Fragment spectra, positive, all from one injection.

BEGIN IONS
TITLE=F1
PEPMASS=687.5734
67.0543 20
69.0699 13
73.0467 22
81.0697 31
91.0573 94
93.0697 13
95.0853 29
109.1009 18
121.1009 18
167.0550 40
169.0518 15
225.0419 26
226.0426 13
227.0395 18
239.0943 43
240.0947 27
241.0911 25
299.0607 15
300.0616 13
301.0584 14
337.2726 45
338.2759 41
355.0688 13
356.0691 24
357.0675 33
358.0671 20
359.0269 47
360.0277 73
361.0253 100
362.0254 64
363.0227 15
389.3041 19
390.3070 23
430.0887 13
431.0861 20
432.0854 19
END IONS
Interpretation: Ion formula C43H76NO5+; adduct and structure open. What was isolated is the M+1 isotope of that ion. The spectrum may be mixed. RT = 20.2 min CE 27.5.

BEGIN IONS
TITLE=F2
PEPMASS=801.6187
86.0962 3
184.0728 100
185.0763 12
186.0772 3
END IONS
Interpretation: Best ion formula, uncertain: C45H87NO8P+. The spectrum may be mixed. RT = 20.2 min CE 27.5.

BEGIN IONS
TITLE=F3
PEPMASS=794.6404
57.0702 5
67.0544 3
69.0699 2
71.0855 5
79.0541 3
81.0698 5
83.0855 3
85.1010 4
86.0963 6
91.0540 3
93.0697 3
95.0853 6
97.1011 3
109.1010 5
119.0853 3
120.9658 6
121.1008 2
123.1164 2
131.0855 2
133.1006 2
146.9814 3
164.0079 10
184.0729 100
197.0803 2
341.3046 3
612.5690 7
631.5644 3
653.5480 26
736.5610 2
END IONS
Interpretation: Best ion formula, uncertain: C47H89NO6P+. This ion alone may not settle the call. The spectrum may be mixed. RT = 20.4 min CE 27.5.
Peaks:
- m/z 57.0702 C4H9+
- m/z 71.0855 C5H11+
- m/z 81.0698 C6H9+
- m/z 85.1010 C6H13+
- m/z 86.0963 C5H12N+
- m/z 95.0853 C7H11+
- m/z 109.1010 C8H13+
- m/z 612.5690 C41H74NO2+

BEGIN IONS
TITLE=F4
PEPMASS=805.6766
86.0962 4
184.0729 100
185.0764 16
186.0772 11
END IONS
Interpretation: Best ion formula, uncertain: C45H94N2O7P+. The spectrum may be mixed. RT = 20.3 min CE 27.5.

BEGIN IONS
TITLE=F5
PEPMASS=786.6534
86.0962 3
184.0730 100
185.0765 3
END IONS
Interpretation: Likely the lipid SM 40:2;O2 (C45H89N2O6P, [M+H]+). What was isolated is the M+1 isotope of that ion. The spectrum may be mixed. RT = 20.3 min CE 27.5.

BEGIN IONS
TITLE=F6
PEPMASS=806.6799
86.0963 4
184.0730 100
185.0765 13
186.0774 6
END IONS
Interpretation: Best ion formula, uncertain: C45H94N2O7P+. What was isolated is the M+1 isotope of that ion. RT = 20.4 min CE 27.5.

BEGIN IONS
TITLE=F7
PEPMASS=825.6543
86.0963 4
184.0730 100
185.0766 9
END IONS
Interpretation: Likely the lipid PC O-40:4 (C48H90NO7P, [M+H]+). What was isolated is the M+1 isotope of that ion. RT = 20.1 min CE 27.5.

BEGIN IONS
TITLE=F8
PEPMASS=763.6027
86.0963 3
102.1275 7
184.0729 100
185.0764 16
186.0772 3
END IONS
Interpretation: Lipid PC 34:0 (C42H84NO8P, [M+H]+); chains and positions are not fixed. What was isolated is the M+1 isotope of that ion. RT = 20.4 min CE 27.5.

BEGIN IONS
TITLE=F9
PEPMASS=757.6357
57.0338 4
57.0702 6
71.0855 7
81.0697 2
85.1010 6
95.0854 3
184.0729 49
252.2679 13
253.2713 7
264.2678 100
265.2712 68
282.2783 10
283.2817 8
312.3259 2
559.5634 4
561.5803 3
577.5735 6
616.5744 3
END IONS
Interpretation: Small ions: 85.1010 C6H13+, 71.0855 C5H11+, 57.0702 C4H9+. RT = 20.4 min CE 27.5.

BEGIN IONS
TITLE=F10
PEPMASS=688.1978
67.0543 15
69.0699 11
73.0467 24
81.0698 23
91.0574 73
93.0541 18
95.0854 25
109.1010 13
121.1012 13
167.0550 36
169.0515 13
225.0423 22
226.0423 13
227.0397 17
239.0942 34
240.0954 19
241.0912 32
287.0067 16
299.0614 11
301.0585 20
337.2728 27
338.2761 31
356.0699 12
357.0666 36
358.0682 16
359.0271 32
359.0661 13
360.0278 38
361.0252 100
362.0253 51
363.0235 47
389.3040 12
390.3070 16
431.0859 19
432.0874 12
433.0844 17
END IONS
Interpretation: Small ions: 121.1012 C9H13+, 109.1010 C8H13+, 95.0854 C7H11+, 93.0541 C3H9O3+, 81.0698 C6H9+, 69.0699 C5H9+, 67.0543 C5H7+. RT = 20.3 min CE 27.5.

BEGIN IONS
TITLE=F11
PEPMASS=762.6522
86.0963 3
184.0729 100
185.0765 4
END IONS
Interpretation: Likely the lipid SM 38:0;O2 (C43H89N2O6P, [M+H]+). What was isolated is the M+1 isotope of that ion. The spectrum may be mixed. RT = 20.2 min CE 27.5.

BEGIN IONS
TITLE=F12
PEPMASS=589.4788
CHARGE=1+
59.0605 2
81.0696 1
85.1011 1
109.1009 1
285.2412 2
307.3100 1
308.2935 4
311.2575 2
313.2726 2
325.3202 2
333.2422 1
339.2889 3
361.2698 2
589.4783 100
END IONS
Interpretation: Ion formula C35H66NaO5+; adduct and structure open. RT = 20.3 min CE 27.5.
Peaks:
- m/z 81.0696 C6H9+
- m/z 85.1011 C6H13+
- m/z 109.1009 C8H13+
- m/z 285.2412 C17H33O3+
- m/z 311.2575 C19H35O3+
- m/z 313.2726 C19H37O3+
- m/z 339.2889 C21H39O3+
- m/z 361.2698 C21H38NaO3+
- m/z 589.4783 C35H66NaO5+ precursor

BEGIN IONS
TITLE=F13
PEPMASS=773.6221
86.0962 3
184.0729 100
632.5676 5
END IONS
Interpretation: Likely the lipid PC O-36:2 (C44H86NO7P, [M+H]+). What was isolated is the M+1 isotope of that ion. The spectrum may be mixed. RT = 20.3 min CE 27.5.

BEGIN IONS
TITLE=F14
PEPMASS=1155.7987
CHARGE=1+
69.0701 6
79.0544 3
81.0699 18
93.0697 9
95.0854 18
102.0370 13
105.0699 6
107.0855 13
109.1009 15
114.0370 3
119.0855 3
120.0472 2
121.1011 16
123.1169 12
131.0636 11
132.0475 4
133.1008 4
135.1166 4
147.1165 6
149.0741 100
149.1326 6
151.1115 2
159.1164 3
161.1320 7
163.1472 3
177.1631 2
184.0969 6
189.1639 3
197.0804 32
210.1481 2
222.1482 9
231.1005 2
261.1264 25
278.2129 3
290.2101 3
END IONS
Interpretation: Small ions: 161.1320 C12H17+, 149.1326 C11H17+, 147.1165 C11H15+, 123.1169 C9H15+, 121.1011 C9H13+, 109.1009 C8H13+, 107.0855 C8H11+, 105.0699 C8H9+, 95.0854 C7H11+, 93.0697 C7H9+, 81.0699 C6H9+, 69.0701 C5H9+. RT = 20.1 min CE 27.5.

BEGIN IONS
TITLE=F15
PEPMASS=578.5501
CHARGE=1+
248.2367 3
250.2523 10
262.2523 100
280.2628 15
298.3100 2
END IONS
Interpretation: Likely the lipid Cer 37:2;O2 (C37H71NO3, [M+H]+). RT = 20.1 min CE 27.5.
Peaks:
- m/z 250.2523 C17H32N+
- m/z 262.2523 C18H32N+
- m/z 280.2628 C18H34NO+

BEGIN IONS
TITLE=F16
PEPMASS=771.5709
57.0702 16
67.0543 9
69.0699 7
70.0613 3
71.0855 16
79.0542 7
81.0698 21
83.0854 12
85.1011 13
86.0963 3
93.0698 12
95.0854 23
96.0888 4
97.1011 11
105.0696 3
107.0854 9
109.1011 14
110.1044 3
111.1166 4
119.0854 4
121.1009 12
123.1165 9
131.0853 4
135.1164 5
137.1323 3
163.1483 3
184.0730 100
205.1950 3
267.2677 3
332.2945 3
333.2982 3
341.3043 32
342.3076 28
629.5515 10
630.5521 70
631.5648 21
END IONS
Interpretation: Ion formula C43H81NO8P+; adduct and structure open. What was isolated is the M+1 isotope of that ion. RT = 20.1 min CE 27.5.

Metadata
Instrument: Thermo Q Exactive Orbitrap
Method: positive mode
Run type: pooled QC
Sample metadata: treatment: Control Diet; genotype: CHCHD10 S55L Het; sample source: Heart
Study: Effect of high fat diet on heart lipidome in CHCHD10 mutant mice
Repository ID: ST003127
